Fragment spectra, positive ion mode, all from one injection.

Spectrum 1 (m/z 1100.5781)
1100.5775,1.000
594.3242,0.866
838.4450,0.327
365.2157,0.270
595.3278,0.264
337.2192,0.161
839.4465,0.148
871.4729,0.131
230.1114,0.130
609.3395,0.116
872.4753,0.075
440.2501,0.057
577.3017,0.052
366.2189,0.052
Composition C55H78N11O13+; not identified further. Likely class: Carboxylic acids and derivatives. Confidence 0.98. tR 4.7 min.

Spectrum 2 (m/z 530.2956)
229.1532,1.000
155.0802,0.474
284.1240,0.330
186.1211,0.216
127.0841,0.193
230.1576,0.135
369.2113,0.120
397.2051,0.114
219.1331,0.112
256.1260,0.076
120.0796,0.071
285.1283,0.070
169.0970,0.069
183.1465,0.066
Tentatively CCC(C)C(NC(=O)C1CCCN1C(=O)C(Cc1ccccc1)NC(=O)C1CCCN1C(=O)CN)C(=O)O or a related isomer (C27H39N5O6, [M+H]+). Likely class: Polypeptides. Confidence 0.52. tR 4.5 min.
Candidates for C27H39N5O6 [M+H]+, with the chance of each: CCC(C)C(NC(=O)C1CCCN1C(=O)C(Cc1ccccc1)NC(=O)C1CCCN1C(=O)CN)C(=O)O: 0.29; CC(C)CC(NC(=O)C1CCCN1C(=O)C(Cc1ccccc1)NC(=O)C1CCCN1C(=O)CN)C(=O)O: 0.17; something else: 0.54
Assigned peaks: 120.0796 = C8H10N+; 155.0802 = C7H11N2O2+; 169.0970 = C8H13N2O2+; 186.1211 = C8H16N3O2+; 219.1331 = C9H19N2O4+; 229.1532 = C11H21N2O3+; 284.1240 = C12H18N3O5+; 369.2113 = C17H29N4O5+ (C10H11NO lost); 397.2051 = C18H29N4O6+ (C9H11N lost)

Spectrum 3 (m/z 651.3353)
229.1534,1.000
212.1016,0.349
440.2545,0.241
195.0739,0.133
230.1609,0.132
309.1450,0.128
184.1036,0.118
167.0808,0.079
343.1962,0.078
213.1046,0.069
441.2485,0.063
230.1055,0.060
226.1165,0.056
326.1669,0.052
Likely formula C30H46N6O10 ([M+H]+, ion C30H47N6O10+). A better scan would help confirm this. Confidence 0.91. tR 4.8 min.
Assigned peaks: 167.0808 = C8H11N2O2+; 212.1016 = C9H14N3O3+; 226.1165 = C10H16N3O3+; 229.1534 = C11H21N2O3+; 230.1609 = C9H20N5O2+

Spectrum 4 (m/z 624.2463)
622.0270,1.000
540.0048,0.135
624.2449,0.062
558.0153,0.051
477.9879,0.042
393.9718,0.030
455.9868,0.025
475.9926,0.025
Composition C29H39N5NaO7S+; not identified further. Another ion of the same compound would help confirm this. Much of the strong signal is not assigned to this ion. tR 4.8 min.

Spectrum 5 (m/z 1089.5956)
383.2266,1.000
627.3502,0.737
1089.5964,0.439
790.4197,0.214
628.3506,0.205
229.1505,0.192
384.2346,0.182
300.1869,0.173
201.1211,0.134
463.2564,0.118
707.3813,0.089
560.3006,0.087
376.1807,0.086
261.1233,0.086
Likely formula C55H80N10O13 ([M+H]+, ion C55H81N10O13+). Likely class: Polypeptides. Confidence 0.90. tR 5.3 min.
Candidates for C55H80N10O13 [M+H]+, with the chance of each: CCC(C)C(NC(=O)C1CCCN1C(=O)CNC(=O)C1CCCN1C(=O)C(Cc1ccccc1)NC(=O)C1CCCN1C(=O)C(Cc1ccc(O)cc1)NC(=O)C(NC(=O)C(CC(C)C)NC(=O)C(N)CO)C(C)C)C(=O)O: 0.50; something else: 0.50

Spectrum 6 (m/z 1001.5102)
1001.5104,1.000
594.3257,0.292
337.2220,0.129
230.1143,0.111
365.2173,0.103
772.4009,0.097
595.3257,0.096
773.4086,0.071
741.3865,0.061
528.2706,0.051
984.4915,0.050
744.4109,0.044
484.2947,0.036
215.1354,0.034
Tentatively CCC(C)C(NC(=O)C1CCCN1C(=O)CNC(=O)C1CCCN1C(=O)C(Cc1ccccc1)NC(=O)C1CCCN1C(=O)C(N)Cc1ccc(O)cc1)C(=O)N1CCCC1C(=O)NC(CC(N)=O)C(=O)O or a related isomer (C50H68N10O12, [M+H]+). Likely class: Carboxylic acids and derivatives. Confidence 0.50. tR 4.5 min.
Candidates for C50H68N10O12 [M+H]+, with the chance of each: CCC(C)C(NC(=O)C1CCCN1C(=O)CNC(=O)C1CCCN1C(=O)C(Cc1ccccc1)NC(=O)C1CCCN1C(=O)C(N)Cc1ccc(O)cc1)C(=O)N1CCCC1C(=O)NC(CC(N)=O)C(=O)O: 0.38; something else: 0.62

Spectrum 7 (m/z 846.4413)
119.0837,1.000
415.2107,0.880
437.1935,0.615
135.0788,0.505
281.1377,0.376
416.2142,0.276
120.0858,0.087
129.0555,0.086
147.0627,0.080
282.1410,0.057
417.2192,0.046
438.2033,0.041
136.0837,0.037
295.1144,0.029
Tentative composition C48H64NO12+. Another ion of the same compound would help confirm this. Confidence 0.68. tR 6.2 min.
Assigned peaks: 119.0837 = C9H11+; 135.0788 = C9H11O+; 281.1377 = C15H21O5+; 415.2107 = C24H31O6+; 437.1935 = C26H29O6+; 438.2033 = C29H28NO3+

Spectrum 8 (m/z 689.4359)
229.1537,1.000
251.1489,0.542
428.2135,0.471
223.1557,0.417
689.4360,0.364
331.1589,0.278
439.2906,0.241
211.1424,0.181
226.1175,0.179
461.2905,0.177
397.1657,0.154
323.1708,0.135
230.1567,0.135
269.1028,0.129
Tentatively CC(C)CC(N)C(=O)NC(Cc1cnc[nH]1)C(=O)NC(CC(C)C)C(=O)N1CCCC1C(=O)NC(CC(C)C)C(=O)N1CCCC1C(=O)O or a related isomer (C34H56N8O7, [M+H]+). Likely class: Polypeptides. Confidence 0.52. tR 4.4 min.
Candidates for C34H56N8O7 [M+H]+, with the chance of each: CC(C)CC(N)C(=O)NC(Cc1cnc[nH]1)C(=O)NC(CC(C)C)C(=O)N1CCCC1C(=O)NC(CC(C)C)C(=O)N1CCCC1C(=O)O: 0.07; CC(C)CC(NC(=O)C1CCCN1C(=O)C(CC(C)C)NC(=O)C1CCCN1C(=O)C(CC(C)C)NC(=O)C(N)Cc1cnc[nH]1)C(=O)O: 0.04; something else: 0.89
Assigned peaks: 211.1424 = C11H19N2O2+; 226.1175 = C10H16N3O3+; 229.1537 = C11H21N2O3+; 397.1657 = C23H25O6+; 689.4360 = precursor

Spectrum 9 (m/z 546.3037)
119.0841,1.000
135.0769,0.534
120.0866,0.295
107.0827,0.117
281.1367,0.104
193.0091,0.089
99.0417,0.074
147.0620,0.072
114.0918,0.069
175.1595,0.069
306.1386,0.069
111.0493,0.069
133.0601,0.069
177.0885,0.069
Low-mass fragments fit 114.0918 C6H12NO+. tR 6.2 min.

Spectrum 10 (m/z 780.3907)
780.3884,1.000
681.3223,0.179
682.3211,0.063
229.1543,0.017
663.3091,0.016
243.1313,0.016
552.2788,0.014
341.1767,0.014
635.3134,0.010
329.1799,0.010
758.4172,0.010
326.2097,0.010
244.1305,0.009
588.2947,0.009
Likely formula C37H55N7O10 ([M+Na]+, ion C37H55N7NaO10+). Another ion of the same compound would help confirm this. Confidence 0.81. tR 4.4 min.

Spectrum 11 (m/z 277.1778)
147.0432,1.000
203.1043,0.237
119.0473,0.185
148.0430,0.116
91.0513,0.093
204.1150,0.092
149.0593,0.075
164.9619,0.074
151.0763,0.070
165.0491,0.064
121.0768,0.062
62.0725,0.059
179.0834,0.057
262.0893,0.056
Ranked ion formulas (unconfirmed): C17H25O3+ (45% of fragment height). tR 6.2 min.

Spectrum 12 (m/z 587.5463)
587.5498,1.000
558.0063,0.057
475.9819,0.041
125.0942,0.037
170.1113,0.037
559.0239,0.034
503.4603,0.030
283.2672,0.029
Composition C36H72N2NaO2+; not identified further. Another ion of the same compound would help confirm this. tR 6.7 min.

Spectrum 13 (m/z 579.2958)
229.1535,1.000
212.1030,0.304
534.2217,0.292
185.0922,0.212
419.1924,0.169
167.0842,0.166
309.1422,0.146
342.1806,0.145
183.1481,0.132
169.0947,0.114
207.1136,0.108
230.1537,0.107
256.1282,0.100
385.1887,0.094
Not annotated. tR 4.6 min.

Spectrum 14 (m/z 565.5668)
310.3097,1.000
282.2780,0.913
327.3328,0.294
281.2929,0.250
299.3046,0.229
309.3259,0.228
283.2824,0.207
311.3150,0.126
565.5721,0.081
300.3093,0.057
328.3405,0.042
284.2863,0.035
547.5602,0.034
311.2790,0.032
[M+H]+ of C36H72N2O2; probably N-[2-(hexadecanoylamino)ethyl]octadecanamide, CCCCCCCCCCCCCCCCCC(=O)NCCNC(=O)CCCCCCCCCCCCCCC or a near isomer. Likely class: Fatty Acyls. Confidence 0.73. tR 6.6 min.
Candidates for C36H72N2O2 [M+H]+, with the chance of each: N-[2-(hexadecanoylamino)ethyl]octadecanamide, CCCCCCCCCCCCCCCCCC(=O)NCCNC(=O)CCCCCCCCCCCCCCC: 0.73; something else: 0.27
Assigned peaks: 281.2929 = C18H37N2+; 282.2780 = C18H36NO+; 299.3046 = C18H39N2O+; 309.3259 = C20H41N2+; 310.3097 = C20H40NO+; 327.3328 = C20H43N2O+

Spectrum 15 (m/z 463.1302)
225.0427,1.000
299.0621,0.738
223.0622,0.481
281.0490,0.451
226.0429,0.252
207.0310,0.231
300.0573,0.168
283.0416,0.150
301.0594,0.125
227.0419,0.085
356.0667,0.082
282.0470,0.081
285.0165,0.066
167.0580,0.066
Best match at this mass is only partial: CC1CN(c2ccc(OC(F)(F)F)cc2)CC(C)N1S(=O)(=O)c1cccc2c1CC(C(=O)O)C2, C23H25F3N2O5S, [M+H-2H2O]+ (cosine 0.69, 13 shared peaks). tR 6.5 min.

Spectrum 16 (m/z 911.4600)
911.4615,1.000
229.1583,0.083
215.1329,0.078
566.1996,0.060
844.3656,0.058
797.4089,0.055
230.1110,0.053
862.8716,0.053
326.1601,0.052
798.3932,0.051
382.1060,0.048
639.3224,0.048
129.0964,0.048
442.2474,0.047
Likely formula C46H64N8O10 ([M+Na]+, ion C46H64N8NaO10+). Likely class: Carboxylic acids and derivatives. Another ion of the same compound would help confirm this. Confidence 0.89. tR 5.1 min.
Assigned peaks: 229.1583 = C16H21O+; 911.4615 = precursor

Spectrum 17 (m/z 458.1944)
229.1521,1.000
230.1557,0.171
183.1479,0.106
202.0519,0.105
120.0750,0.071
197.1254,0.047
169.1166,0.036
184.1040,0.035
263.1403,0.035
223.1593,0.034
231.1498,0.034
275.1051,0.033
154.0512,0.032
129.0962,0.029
Tentative composition C20H32N3O7S+. Confidence 0.60. tR 4.6 min.
Assigned peaks: 120.0750 = C3H10N3O2+; 183.1479 = C10H19N2O+; 202.0519 = C8H12NO3S+; 229.1521 = C11H21N2O3+

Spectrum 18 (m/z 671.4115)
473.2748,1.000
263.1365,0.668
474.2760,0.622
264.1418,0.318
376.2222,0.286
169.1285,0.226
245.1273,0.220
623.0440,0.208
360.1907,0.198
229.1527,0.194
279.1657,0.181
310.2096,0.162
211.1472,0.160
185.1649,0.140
Tentative composition C35H55N6O7+. Confidence 0.62. tR 4.9 min.
Assigned peaks: 185.1649 = C10H21N2O+; 211.1472 = C16H19+; 229.1527 = C11H21N2O3+; 245.1273 = C14H17N2O2+; 263.1365 = C14H19N2O3+; 279.1657 = C10H23N4O5+; 360.1907 = C19H26N3O4+; 473.2748 = C25H37N4O5+ (C10H18N2O2 lost)

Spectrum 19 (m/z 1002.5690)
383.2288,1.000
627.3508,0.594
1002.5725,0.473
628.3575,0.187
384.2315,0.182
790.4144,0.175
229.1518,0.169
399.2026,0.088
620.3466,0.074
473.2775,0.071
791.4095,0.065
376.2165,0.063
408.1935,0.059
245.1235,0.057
Likely formula C52H75N9O11 ([M+H]+, ion C52H76N9O11+). Confidence 0.88. tR 5.3 min.

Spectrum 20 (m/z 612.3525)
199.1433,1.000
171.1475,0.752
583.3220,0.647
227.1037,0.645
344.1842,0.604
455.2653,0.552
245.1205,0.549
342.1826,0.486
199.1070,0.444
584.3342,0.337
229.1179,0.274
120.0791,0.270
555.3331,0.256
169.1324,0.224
No confident match or formula. tR 5.3 min.

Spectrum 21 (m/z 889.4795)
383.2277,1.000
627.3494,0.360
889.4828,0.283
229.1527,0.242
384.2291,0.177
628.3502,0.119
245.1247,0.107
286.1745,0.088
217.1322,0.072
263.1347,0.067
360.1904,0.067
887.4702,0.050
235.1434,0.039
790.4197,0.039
Tentatively CCC(C)C(NC(=O)C1CCCN1C(=O)CNC(=O)C1CCCN1C(=O)C(Cc1ccccc1)NC(=O)C1CCCN1C(=O)C(Cc1ccc(O)cc1)NC(=O)C(N)C(C)C)C(=O)O or a related isomer (C46H64N8O10, [M+H]+). Likely class: Carboxylic acids and derivatives. Confidence 0.51. tR 4.9 min.
Candidates for C46H64N8O10 [M+H]+, with the chance of each: CCC(C)C(NC(=O)C1CCCN1C(=O)CNC(=O)C1CCCN1C(=O)C(Cc1ccccc1)NC(=O)C1CCCN1C(=O)C(Cc1ccc(O)cc1)NC(=O)C(N)C(C)C)C(=O)O: 0.38; something else: 0.62
Assigned peaks: 217.1322 = C13H17N2O+; 889.4828 = precursor

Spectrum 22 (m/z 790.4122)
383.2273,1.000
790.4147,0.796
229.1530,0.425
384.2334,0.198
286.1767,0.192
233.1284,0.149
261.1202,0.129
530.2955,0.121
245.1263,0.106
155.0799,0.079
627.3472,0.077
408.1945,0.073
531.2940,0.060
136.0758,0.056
[M+H]+ of C41H55N7O9; probably CCC(C)C(NC(=O)C1CCCN1C(=O)CNC(=O)C1CCCN1C(=O)C(Cc1ccccc1)NC(=O)C1CCCN1C(=O)C(N)Cc1ccc(O)cc1)C(=O)O or a near isomer. Confidence 0.71. tR 4.8 min.
Candidates for C41H55N7O9 [M+H]+, with the chance of each: CCC(C)C(NC(=O)C1CCCN1C(=O)CNC(=O)C1CCCN1C(=O)C(Cc1ccccc1)NC(=O)C1CCCN1C(=O)C(N)Cc1ccc(O)cc1)C(=O)O: 0.71; something else: 0.29
Assigned peaks: 136.0758 = C8H10NO+; 155.0799 = C7H11N2O2+; 229.1530 = C11H21N2O3+; 233.1284 = C13H17N2O2+; 245.1263 = C14H17N2O2+; 790.4147 = precursor

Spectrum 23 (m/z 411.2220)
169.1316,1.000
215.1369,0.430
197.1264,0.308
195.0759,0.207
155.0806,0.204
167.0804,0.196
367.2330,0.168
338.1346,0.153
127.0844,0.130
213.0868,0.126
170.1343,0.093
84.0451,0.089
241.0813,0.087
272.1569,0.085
Likely Famitinib, CCN(CC)CCN1CCc2[nH]c(C=C3C(=O)Nc4ccc(F)cc43)c(C)c2C1=O (C23H27FN4O2, [M+H]+). A better scan would help confirm this. Confidence 0.74. tR 4.4 min.
Candidates for C23H27FN4O2 [M+H]+, with the chance of each: Famitinib, CCN(CC)CCN1CCc2[nH]c(C=C3C(=O)Nc4ccc(F)cc43)c(C)c2C1=O: 0.74; something else: 0.26
Assigned peaks: 84.0451 = C4H6NO+; 155.0806 = C7H11N2O2+; 167.0804 = C8H11N2O2+; 169.1316 = C9H17N2O+; 197.1264 = C10H17N2O2+

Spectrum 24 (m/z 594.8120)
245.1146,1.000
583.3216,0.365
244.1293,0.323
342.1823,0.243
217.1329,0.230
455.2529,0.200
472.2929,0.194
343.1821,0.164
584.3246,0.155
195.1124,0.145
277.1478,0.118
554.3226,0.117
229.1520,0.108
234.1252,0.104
Not annotated. tR 5.3 min.

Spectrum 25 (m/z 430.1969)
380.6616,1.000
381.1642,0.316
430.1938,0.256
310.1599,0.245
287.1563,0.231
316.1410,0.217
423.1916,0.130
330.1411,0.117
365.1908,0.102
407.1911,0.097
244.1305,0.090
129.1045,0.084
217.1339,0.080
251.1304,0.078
Unknown. tR 4.4 min.

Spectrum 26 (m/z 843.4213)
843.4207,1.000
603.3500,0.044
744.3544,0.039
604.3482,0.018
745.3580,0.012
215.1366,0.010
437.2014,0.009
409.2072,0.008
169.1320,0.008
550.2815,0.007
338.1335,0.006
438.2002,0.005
Likely formula C38H60N8O12 ([M+Na]+, ion C38H60N8NaO12+). Another ion of the same compound would help confirm this. Confidence 0.87. tR 4.4 min.
Assigned peaks: 169.1320 = C9H17N2O+; 843.4207 = precursor

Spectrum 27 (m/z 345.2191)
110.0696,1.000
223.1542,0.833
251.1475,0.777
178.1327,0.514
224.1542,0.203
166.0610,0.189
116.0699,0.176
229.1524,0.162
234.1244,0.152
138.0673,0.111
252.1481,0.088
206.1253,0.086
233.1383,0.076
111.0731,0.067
Reads as magnesium adduct ion (MgC13H34N2O5Na+). Confidence 0.51. tR 4.4 min.

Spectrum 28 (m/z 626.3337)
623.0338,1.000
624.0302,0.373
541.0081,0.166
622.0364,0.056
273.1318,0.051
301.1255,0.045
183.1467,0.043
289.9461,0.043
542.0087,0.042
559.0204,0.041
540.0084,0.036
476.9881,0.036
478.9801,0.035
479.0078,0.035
Tentative composition C31H44N7O7+. Much of the strong signal is not assigned to this ion. tR 5.9 min.

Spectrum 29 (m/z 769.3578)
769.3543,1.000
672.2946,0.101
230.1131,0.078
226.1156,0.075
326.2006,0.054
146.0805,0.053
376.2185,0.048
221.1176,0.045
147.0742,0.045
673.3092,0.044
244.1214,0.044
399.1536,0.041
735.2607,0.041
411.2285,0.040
Likely formula C39H50N6O9 ([M+Na]+, ion C39H50N6NaO9+). Another ion of the same compound would help confirm this. Confidence 0.81. tR 5.3 min.
Assigned peaks: 146.0805 = C6H12NO3+; 221.1176 = C13H17O3+; 769.3543 = precursor

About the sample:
Species: Staphylococcus aureus
Acquired on: impact
This injection: strain: D712; medium: RPMI + 10% LB; method: positive polarity, MS2; time: 0.75 h
Title: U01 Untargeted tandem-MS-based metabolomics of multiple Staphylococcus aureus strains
